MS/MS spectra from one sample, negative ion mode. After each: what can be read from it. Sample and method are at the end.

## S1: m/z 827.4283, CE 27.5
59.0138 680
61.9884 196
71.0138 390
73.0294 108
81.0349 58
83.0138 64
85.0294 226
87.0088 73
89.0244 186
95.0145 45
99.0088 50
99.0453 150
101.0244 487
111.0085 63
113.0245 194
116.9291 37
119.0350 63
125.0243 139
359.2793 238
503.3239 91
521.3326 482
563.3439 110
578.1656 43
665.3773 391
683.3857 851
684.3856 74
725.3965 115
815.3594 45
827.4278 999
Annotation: Tentative composition C38H67O19-. Estimated probability 0.61.
Peak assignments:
- 827.4278 C38H67O19- precursor
- 725.3965 C34H61O16- loss of C4H6O3
- 683.3857 C32H59O15- loss of C6H8O4
- 665.3773 C32H57O14- loss of C6H10O5
- 563.3439 C28H51O11-
- 521.3326 C26H49O10-
- 503.3239 C26H47O9-
- 125.0243 C6H5O3-
- 119.0350 C4H7O4-
- 113.0245 C5H5O3-
- 111.0085 C5H3O3-
- 101.0244 C4H5O3-
- 99.0453 C5H7O2-
- 99.0088 C4H3O3-
- 95.0145 C5H3O2-
- 89.0244 C3H5O3-
- 87.0088 C3H3O3-
- 85.0294 C4H5O2-
- 83.0138 C4H3O2-
- 81.0349 C5H5O-
- 73.0294 C3H5O2-
- 71.0138 C3H3O2-
- 59.0138 C2H3O2-

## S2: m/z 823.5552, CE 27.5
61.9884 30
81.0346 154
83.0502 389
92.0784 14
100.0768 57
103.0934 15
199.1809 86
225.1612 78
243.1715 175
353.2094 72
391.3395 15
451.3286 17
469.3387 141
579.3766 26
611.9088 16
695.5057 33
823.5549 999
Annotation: Low-mass fragments fit 100.0768 C5H10NO-, 83.0502 C5H7O-, 81.0346 C5H5O-. Formula: undetermined. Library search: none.

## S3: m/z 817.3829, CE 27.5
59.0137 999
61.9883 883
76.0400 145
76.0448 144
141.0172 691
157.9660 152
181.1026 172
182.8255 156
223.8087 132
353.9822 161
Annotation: Low-mass fragments fit 76.0400 C2H6NO2-, 59.0137 C2H3O2-. Formula: undetermined. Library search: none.

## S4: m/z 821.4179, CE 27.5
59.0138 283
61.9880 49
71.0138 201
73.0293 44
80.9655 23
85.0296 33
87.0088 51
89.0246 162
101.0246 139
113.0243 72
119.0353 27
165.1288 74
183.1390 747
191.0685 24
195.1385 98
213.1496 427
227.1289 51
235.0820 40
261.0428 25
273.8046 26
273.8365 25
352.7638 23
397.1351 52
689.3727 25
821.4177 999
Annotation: Tentative composition C39H65O18-. Estimated probability 0.78.
Peak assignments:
- 821.4177 C39H65O18- precursor
- 397.1351 C15H25O12-
- 235.0820 C9H15O7-
- 227.1289 C12H19O4-
- 213.1496 C12H21O3-
- 195.1385 C12H19O2-
- 183.1390 C11H19O2-
- 165.1288 C11H17O-
- 113.0243 C5H5O3-
- 101.0246 C4H5O3-
- 89.0246 C3H5O3-
- 87.0088 C3H3O3-
- 85.0296 C4H5O2-
- 73.0293 C3H5O2-
- 71.0138 C3H3O2-
- 59.0138 C2H3O2-

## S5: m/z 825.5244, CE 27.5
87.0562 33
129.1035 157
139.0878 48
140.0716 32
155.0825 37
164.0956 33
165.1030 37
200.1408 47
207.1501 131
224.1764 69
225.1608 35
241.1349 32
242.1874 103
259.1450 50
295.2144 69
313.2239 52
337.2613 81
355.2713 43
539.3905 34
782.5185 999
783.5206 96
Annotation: Neutral losses: HNCO to 782.5185. Low-mass fragments fit 129.1035 C6H13N2O-. Formula: undetermined. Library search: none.

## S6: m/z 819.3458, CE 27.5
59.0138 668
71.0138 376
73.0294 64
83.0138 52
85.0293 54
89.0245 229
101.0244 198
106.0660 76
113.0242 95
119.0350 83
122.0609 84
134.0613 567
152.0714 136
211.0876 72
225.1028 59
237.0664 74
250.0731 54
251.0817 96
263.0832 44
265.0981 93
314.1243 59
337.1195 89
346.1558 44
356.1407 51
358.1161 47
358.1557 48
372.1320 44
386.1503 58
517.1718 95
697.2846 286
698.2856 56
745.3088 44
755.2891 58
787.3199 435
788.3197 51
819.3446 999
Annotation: Neutral losses: CH4O to 787.3199. Low-mass fragments fit 152.0714 C8H10NO2-, 122.0609 C7H8NO-, 119.0350 C4H7O4-, 113.0242 C5H5O3-, 106.0660 C7H8N-, 101.0244 C4H5O3-, 89.0245 C3H5O3-, 85.0293 C4H5O2-, 83.0138 C4H3O2-, 73.0294 C3H5O2-, 71.0138 C3H3O2-, 59.0138 C2H3O2-. Commonly read as 89.0245 (lactate), though other structures fit. Formula: undetermined. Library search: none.

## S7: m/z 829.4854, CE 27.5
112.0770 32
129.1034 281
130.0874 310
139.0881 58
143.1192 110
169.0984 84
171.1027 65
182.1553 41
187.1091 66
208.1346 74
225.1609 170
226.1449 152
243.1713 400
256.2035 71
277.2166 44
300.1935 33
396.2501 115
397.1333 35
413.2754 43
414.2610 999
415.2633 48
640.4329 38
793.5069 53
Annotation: Low-mass fragments fit 171.1027 C9H15O3-, 169.0984 C8H13N2O2-, 143.1192 C7H15N2O-, 139.0881 C7H11N2O-, 130.0874 C6H12NO2-, 129.1034 C6H13N2O-. Formula: undetermined. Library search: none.

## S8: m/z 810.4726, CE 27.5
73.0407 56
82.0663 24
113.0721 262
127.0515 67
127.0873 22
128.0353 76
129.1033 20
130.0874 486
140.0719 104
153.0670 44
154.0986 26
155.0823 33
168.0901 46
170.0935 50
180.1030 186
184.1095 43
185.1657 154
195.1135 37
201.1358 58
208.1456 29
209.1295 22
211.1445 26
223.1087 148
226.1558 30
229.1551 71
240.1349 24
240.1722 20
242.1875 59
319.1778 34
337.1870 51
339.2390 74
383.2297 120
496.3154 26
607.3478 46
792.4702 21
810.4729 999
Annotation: Low-mass fragments fit 170.0935 C7H12N3O2-, 155.0823 C7H11N2O2-, 154.0986 C7H12N3O-, 153.0670 C7H9N2O2-, 140.0719 C7H10NO2-, 130.0874 C6H12NO2-, 128.0353 C5H6NO3-, 127.0515 C5H7N2O2-, 113.0721 C5H9N2O-, 73.0407 C2H5N2O-. Formula: undetermined. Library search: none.

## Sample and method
Study organism: Pinellia ternata
Acquired on: Q Exactive
Title: Reference metabolome of Pinellia ternata, several tissues, redundant spectra removed
